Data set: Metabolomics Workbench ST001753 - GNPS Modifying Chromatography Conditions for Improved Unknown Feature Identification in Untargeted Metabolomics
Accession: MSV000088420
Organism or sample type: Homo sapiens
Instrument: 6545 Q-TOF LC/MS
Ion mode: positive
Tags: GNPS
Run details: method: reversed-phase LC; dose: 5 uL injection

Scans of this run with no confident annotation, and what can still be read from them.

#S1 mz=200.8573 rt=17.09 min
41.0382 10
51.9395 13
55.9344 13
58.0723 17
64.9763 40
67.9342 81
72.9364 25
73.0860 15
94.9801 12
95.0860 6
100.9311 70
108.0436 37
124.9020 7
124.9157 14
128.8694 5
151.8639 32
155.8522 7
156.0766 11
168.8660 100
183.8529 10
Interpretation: Reads as inorganic or metal-containing ion.

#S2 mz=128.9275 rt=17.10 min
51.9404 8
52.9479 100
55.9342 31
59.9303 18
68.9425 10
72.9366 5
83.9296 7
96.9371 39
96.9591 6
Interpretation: Reads as inorganic or metal-containing ion.

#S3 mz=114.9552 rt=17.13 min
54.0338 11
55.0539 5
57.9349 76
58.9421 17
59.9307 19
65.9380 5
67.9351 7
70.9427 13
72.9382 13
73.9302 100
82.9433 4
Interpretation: Reads as inorganic or metal-containing ion.

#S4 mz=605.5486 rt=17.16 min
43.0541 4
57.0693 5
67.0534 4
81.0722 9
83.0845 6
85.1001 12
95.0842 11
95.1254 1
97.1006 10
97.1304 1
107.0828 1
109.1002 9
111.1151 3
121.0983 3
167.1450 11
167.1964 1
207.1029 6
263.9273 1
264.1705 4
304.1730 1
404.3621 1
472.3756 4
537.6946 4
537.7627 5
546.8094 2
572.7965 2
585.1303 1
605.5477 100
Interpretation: Tentative composition C39H73O4+.

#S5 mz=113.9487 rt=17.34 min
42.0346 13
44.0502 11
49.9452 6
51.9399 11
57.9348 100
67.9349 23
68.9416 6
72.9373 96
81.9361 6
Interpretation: Reads as inorganic or metal-containing ion.

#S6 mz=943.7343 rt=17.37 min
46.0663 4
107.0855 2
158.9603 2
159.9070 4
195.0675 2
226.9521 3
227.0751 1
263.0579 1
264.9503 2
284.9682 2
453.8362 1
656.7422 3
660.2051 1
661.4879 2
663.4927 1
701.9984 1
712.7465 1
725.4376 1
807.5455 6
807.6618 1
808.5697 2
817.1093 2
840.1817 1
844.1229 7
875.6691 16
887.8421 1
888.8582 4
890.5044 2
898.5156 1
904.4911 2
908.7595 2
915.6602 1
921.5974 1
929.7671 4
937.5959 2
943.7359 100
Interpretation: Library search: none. No formula scored well. Losses from the precursor: C5H8 to 875.6691. Fragments with one fitting formula: 107.0855 C8H11+.

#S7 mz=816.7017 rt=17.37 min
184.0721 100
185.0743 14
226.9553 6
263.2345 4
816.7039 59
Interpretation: Likely the lipid SM 42:1;O2 (C47H95N2O6P, [M+H]+). What was isolated is the M+1 isotope of that ion.

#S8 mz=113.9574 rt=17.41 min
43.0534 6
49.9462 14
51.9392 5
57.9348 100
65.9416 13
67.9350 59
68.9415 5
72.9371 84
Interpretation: Reads as inorganic or metal-containing ion.
